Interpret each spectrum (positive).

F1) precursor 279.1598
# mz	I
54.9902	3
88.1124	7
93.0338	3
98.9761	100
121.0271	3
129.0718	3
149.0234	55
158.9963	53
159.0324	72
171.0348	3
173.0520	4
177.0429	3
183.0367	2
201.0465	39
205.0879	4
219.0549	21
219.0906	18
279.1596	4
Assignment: Reads as calcium adduct ion (CaC10H27N2O4+). Estimated probability 0.73. Elutes at 518 s.

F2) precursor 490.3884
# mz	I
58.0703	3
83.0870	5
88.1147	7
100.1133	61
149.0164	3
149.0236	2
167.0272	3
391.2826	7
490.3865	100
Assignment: The ion is C30H52NO4+. This scan alone may not settle the call. Elutes at 518 s.

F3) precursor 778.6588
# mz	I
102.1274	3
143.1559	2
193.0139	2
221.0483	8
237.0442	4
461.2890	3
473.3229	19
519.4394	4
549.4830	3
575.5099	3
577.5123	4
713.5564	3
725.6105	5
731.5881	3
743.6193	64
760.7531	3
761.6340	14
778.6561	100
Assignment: Neutral losses: NH3 to 761.6340, H2O + NH3 to 743.6193. No confident formula. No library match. Elutes at 520 s.

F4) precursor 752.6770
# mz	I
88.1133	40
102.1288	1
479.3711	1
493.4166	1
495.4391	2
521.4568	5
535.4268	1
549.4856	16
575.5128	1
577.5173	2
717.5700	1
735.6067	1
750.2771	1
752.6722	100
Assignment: Best ion formula, uncertain: C46H90NO6+. This scan alone may not settle the call. Elutes at 527 s.

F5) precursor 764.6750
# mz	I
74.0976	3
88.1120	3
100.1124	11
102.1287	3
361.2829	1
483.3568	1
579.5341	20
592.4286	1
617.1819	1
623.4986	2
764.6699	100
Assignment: Low-mass fragments fit 102.1287 C6H16N+, 100.1124 C6H14N+, 88.1120 C5H14N+. No confident formula. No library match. Elutes at 527 s.

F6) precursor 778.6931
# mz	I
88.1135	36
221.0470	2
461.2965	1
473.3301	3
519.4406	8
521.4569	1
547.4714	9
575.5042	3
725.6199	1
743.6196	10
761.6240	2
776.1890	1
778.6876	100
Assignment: Best ion formula, uncertain: C48H92NO6+. Elutes at 529 s.

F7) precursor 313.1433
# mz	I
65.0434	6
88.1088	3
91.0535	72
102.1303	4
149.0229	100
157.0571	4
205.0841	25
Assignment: [M+H]+ of C19H20O4; probably Benzyl butyl phthalate, CCCCOC(=O)c1ccccc1C(=O)OCc1ccccc1 or a near isomer. Likely class: Benzene and substituted derivatives. Estimated probability 0.81. Elutes at 531 s.
Peak formulas, by exact mass: 91.0535 C7H7+; 149.0229 C8H5O3+ loss of C11H16O
Chance of each structure for C19H20O4 [M+H]+: 45% Benzyl butyl phthalate, CCCCOC(=O)c1ccccc1C(=O)OCc1ccccc1; 55% other

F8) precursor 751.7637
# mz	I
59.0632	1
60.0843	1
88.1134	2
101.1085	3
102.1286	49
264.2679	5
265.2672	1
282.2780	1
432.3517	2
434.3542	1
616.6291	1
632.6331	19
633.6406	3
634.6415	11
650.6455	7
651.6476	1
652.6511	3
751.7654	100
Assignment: Low-mass fragments fit 102.1286 C6H16N+. Formula candidates: C48H99N2O3+ 0.17. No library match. Elutes at 532 s.

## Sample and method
Sample origin: Homo sapiens
Study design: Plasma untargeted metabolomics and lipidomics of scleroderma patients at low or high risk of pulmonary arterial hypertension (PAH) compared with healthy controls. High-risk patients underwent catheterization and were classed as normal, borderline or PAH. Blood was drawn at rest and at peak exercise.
Run details: material: plasma; treatment: peak exercise; clinical group: scleroderma, low risk of PAH; method: reversed-phase LC-MS, positive mode, QTOF
Title: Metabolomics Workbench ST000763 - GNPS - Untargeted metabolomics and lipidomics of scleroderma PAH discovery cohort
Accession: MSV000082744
